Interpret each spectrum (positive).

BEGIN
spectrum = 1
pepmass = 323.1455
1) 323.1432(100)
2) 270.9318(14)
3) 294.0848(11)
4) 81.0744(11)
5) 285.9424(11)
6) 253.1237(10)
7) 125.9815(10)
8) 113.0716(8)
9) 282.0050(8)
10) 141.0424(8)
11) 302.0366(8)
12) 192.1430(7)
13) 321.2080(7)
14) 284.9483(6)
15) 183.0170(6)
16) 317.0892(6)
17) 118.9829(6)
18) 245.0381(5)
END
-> Best ion formula, uncertain: C15H24NaO6+. This ion alone may not settle the call. Retention time: 226 s.

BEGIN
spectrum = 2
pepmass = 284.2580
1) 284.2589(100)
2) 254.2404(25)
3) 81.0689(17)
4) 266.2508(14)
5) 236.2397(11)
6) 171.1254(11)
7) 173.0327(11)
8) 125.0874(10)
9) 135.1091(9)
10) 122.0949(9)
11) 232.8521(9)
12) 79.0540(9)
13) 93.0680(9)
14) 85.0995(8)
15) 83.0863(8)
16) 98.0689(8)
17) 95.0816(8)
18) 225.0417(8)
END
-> The ion is C17H34NO2+. Retention time: 229 s.

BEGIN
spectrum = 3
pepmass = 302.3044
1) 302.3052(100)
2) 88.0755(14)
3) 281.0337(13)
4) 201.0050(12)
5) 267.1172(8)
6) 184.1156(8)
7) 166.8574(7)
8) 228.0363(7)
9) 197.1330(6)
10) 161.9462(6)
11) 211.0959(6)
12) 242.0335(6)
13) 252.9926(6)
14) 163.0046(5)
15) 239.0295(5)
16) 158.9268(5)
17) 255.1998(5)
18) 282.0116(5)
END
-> The ion is C18H40NO2+. This scan alone may not settle the call. Retention time: 235 s.

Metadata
Organism listed for the study: Homo sapiens
Mass spectrometer: maXis
Method: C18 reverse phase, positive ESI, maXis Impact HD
Extract: SPE, 100% methanol elution
Strain: Parabacteroides goldsteinii CC87F
Medium: brain heart infusion broth
Setting: anaerobic
Material: culture supernatant
Project: HMP cultures full set
Repository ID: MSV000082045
